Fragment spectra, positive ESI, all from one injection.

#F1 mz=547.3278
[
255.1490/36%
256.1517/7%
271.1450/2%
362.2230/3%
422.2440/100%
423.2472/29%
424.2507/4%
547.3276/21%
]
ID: Ion C32H43N4O4+, likely [M+H]+ of C32H42N4O4; structure open. Likely class: Tetrapyrroles and derivatives. Confidence 0.80. Retention 305 s.
Annotated peaks: 255.1490: C16H19N2O+; 547.3276: C32H43N4O4+ (precursor)

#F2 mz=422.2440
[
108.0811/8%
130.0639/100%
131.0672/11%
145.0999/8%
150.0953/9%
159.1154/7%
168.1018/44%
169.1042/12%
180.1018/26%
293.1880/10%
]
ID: Ion C25H32N3O3+, likely [M+H]+ of C25H31N3O3; structure open. Confidence 0.88. Retention 305 s.
Annotated peaks: 108.0811: C7H10N+; 130.0639: C9H8N+; 145.0999: C11H13+; 159.1154: C12H15+; 168.1018: C9H14NO2+; 293.1880: C21H25O+

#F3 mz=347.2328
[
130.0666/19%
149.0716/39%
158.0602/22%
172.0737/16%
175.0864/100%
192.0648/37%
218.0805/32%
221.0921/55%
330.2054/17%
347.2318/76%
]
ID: Ion C20H31N2O3+, likely [M+H]+ of C20H30N2O3; structure open. Confidence 0.89. Retention 313 s.
Annotated peaks: 158.0602: C10H8NO+; 175.0864: C10H11N2O+; 192.0648: C10H10NO3+; 218.0805: C12H12NO3+; 221.0921: C11H13N2O3+; 330.2054: C20H28NO3+ (loss of NH3); 347.2318: C20H31N2O3+ (precursor)

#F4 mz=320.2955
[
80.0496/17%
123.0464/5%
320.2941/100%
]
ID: Tentative composition C21H38NO+. Likely class: Pyridines and derivatives. Confidence 0.72. Retention 313 s.
Annotated peaks: 80.0496: C5H6N+; 320.2941: C21H38NO+ (precursor)

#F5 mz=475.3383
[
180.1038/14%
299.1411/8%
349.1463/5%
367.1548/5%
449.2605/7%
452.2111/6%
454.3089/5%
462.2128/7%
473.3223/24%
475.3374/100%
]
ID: Tentative composition C27H48NaO5+. This ion alone may not settle the call. Retention 318 s.

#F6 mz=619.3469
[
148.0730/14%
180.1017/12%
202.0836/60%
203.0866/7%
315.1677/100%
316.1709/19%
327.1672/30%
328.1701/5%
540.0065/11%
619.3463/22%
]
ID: [M+Na]+ of C33H48N4O6, probably Stercobilinogen, CCC1C(=O)NC(Cc2[nH]c(Cc3[nH]c(CC4NC(=O)C(C)C4CC)c(C)c3CCC(=O)O)c(CCC(=O)O)c2C)C1C. Confidence 0.71. Retention 319 s.
Annotated peaks: 148.0730: C7H11NNaO+; 202.0836: C10H13NNaO2+; 619.3463: C33H48N4NaO6+ (precursor)
Chance of each structure for C33H48N4O6 [M+Na]+: Stercobilinogen, CCC1C(=O)NC(Cc2[nH]c(Cc3[nH]c(CC4NC(=O)C(C)C4CC)c(C)c3CCC(=O)O)c(CCC(=O)O)c2C)C1C, p=0.71; none of these, p=0.29

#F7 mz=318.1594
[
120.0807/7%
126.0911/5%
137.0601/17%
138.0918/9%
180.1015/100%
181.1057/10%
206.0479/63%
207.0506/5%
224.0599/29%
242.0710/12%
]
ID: Small ions: 138.0918 C8H12NO+, 137.0601 C8H9O2+, 120.0807 C8H10N+. Retention 320 s.

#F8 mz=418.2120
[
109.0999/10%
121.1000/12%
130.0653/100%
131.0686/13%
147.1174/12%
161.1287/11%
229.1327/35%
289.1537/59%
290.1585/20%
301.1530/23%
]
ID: Ion C25H28N3O3+, likely [M+H]+ of C25H27N3O3; structure open. Confidence 0.83. Retention 324 s.
Annotated peaks: 109.0999: C8H13+; 121.1000: C9H13+; 130.0653: C9H8N+; 161.1287: C7H17N2O2+; 229.1327: C14H17N2O+; 289.1537: C16H21N2O3+; 301.1530: C17H21N2O3+

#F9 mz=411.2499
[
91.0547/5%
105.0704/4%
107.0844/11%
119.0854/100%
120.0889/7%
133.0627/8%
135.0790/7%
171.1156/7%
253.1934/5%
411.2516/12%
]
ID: Tentatively 3,12-Diketocholanic acid, CC(CCC(=O)O)C1CCC2C3CCC4CC(=O)CCC4(C)C3CC(=O)C12C (C24H36O4, [M+Na]+). A better scan would help confirm this. Confidence 0.52. Retention 341 s.
Annotated peaks: 91.0547: C7H7+; 107.0844: C8H11+; 119.0854: C9H11+; 133.0627: C7H10NaO+; 171.1156: C13H15+; 253.1934: C19H25+; 411.2516: C24H36NaO4+ (precursor)
Chance of each structure for C24H36O4 [M+Na]+: 3,12-Diketocholanic acid, CC(CCC(=O)O)C1CCC2C3CCC4CC(=O)CCC4(C)C3CC(=O)C12C, p=0.52; 3,7-Diketocholanic acid, CC(CCC(=O)O)C1CCC2C3C(=O)CC4CC(=O)CCC4(C)C3CCC12C, p=0.09; 3,6-Diketocholanic acid, CC(CCC(=O)O)C1CCC2C3CC(=O)C4CC(=O)CCC4(C)C3CCC12C, p=0.07; none of these, p=0.32

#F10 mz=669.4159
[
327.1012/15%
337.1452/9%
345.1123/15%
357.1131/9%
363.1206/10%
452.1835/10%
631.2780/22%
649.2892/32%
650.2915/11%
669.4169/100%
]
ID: Composition C34H62NaO11+; not identified further. This ion alone may not settle the call. Retention 396 s.

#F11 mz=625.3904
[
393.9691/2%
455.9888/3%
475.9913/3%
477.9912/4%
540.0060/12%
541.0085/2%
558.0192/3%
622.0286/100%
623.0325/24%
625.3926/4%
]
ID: Composition C32H58NaO10+; not identified further. This ion alone may not settle the call. Some main peaks are unassigned, so the spectrum may be mixed. Retention 396 s.

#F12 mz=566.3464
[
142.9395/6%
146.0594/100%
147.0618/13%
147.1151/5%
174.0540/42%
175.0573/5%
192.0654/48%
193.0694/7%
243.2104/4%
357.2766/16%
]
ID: Ion C34H48NO6+, likely [M+H]+ of C34H47NO6; structure open. Confidence 0.90. Retention 403 s.
Annotated peaks: 146.0594: C9H8NO+; 174.0540: C10H8NO2+; 192.0654: C10H10NO3+; 243.2104: C18H27+; 357.2766: C24H37O2+
Chance of each structure for C34H47NO6 [M+H]+: CC(CCC(=O)O)C1CCC2C3C(O)CC4CC(OC(=O)CC5C(=O)Nc6ccccc65)CCC4(C)C3CCC12C (in silico), p=0.17; CC(CCC(=O)O)C1CCC2C3CC(O)C4CC(OC(=O)CC5C(=O)Nc6ccccc65)CCC4(C)C3CCC12C (in silico), p=0.05; none of these, p=0.78

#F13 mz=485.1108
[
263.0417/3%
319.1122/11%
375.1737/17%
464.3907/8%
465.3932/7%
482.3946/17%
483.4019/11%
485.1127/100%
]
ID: Composition C23H21F3N2NaO3S+; not identified further. This ion alone may not settle the call. Retention 454 s.

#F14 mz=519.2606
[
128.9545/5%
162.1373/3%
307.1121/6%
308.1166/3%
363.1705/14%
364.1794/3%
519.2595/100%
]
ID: Tentative composition C32H36N2NaO3+. This ion alone may not settle the call. Confidence 0.79. Retention 469 s.
Annotated peaks: 307.1121: C23H15O+; 308.1166: C21H17NaO+•; 519.2595: C32H36N2NaO3+ (precursor)

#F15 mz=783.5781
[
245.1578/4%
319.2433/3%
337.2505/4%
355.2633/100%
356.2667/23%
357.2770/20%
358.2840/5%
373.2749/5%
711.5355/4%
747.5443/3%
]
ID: [M+H]+ of C48H78O8; a weak lead is CC(CCC(=O)O)C1CCC2C3C(O)CC4CC(OC(=O)CCC(C)C5CCC6C7C(O)CC8CC(O)CCC8(C)C7CC(O)C56C)CCC4(C)C3CCC12C or something close to it. Confidence 0.51. Retention 482 s.
Annotated peaks: 355.2633: C24H35O2+; 357.2770: C24H37O2+
Chance of each structure for C48H78O8 [M+H]+: CC(CCC(=O)O)C1CCC2C3C(O)CC4CC(OC(=O)CCC(C)C5CCC6C7C(O)CC8CC(O)CCC8(C)C7CC(O)C56C)CCC4(C)C3CCC12C, p=0.41; CC(CCC(=O)OC1CCC2(C)C(C1)CC(O)C1C2CC(O)C2(C)C(C(C)CCC(=O)O)CCC12)C1CCC2C3CCC4CC(O)CCC4(C)C3CC(O)C12C, p=0.12; CC(CCC(=O)OC1CCC2(C)C(C1)CC(O)C1C2CC(O)C2(C)C(C(C)CCC(=O)O)CCC12)C1CCC2C3C(O)CC4CC(O)CCC4(C)C3CCC12C, p=0.07; none of these, p=0.40

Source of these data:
Organism: Homo sapiens
Acquired on: maXis
Preparation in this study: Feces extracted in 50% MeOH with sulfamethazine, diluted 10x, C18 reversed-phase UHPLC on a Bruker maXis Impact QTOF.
Treatment: no buffer
Clinical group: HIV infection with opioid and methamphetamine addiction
Extract: 50% methanol
Method: C18 RP-UHPLC, Bruker maXis Impact
Material: feces
Project: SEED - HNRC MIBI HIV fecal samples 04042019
